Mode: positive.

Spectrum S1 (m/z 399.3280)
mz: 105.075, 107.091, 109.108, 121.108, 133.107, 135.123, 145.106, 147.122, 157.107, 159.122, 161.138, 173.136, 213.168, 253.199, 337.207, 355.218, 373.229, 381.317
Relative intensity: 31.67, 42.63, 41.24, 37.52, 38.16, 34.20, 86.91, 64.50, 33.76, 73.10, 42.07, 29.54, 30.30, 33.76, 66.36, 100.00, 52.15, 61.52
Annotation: Best ion formula, uncertain: C27H43O2+. Some main peaks are unassigned, so the spectrum may be mixed. It comes off at 332 s.

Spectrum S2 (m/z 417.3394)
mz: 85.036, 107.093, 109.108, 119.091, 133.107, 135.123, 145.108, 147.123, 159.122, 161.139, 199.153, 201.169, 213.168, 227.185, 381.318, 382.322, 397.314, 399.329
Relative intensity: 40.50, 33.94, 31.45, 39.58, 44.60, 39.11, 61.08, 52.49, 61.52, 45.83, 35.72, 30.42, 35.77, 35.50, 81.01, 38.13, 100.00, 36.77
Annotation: Composition C27H45O3+; not identified further. Some main peaks are unassigned, so the spectrum may be mixed. It comes off at 330 s.

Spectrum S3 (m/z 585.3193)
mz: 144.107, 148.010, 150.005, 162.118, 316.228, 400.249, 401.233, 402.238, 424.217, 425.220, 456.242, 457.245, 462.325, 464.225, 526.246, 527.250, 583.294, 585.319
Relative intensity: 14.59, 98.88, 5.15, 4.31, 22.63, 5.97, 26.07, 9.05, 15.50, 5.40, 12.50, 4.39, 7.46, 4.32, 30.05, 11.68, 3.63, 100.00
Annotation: Best ion formula, uncertain: C27H50N2NaO8S+. Estimated probability 0.65. It comes off at 306 s.
Peaks: 150.005 C3H4NO6+ | 424.217 C20H35NNaO5S+ | 526.246 C24H41NNaO8S+ loss of C3H9N | 585.319 C27H50N2NaO8S+ precursor
Chance of each structure for C27H50N2O8S [M+Na]+: C[N+](C)(C)CC(CC(=O)[O-])OC(=O)CCCCCCCC=CCCCCCCCC(=O)NCCS(=O)(=O)O (in silico): 15% | not listed: 85%

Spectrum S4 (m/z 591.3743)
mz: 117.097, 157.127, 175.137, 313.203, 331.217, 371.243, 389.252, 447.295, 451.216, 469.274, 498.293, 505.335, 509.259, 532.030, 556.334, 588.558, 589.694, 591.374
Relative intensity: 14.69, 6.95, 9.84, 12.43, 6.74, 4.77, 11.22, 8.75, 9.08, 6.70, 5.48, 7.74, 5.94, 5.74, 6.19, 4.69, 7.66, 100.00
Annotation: Losses from the precursor: H2O + NH3 to 556.334. It comes off at 504 s.

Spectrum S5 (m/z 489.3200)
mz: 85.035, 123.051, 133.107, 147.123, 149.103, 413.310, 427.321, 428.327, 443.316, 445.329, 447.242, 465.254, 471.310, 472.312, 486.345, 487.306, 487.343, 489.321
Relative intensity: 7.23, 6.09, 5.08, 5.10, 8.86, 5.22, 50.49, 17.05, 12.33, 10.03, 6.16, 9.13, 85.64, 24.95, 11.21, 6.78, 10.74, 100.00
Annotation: Ion C27H46NaO6+, likely [M+Na]+ of C27H46O6; structure open. Class: Steroids and steroid derivatives. Estimated probability 0.93. It comes off at 338 s.
Peaks: 413.310 C27H41O3+ loss of H5NaO3 | 427.321 C26H44NaO3+ loss of CH2O3 | 443.316 C26H44NaO4+ loss of CH2O2 | 445.329 C26H46NaO4+ loss of CO2 | 471.310 C27H44NaO5+ loss of H2O | 489.321 C27H46NaO6+ precursor
Chance of each structure for C27H46O6 [M+Na]+: CC(CCC(O)C(C)C(=O)O)C1CCC2C3C(O)CC4CC(O)CCC4(C)C3CC(O)C12C: 7% | CC(CCCC(C)(O)C(=O)O)C1CCC2C3C(O)CC4CC(O)CCC4(C)C3CC(O)C12C: 5% | not listed: 88%

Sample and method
Source: Mus musculus
Mass spectrometer: impact
Method: LC-MS C18 positive ESI, maXis Impact
Material: feces
Health: Chagas disease (infected)
Latitude and longitude as deposited: 32.84 N, 117.26 W
Time: day 21 post-infection
Infection phase: post
Treatment: Trypanosoma cruzi infection (CL+Luc)
Extract: 50% methanol
Tags: Chagas, fecal, Trypanosoma cruzi
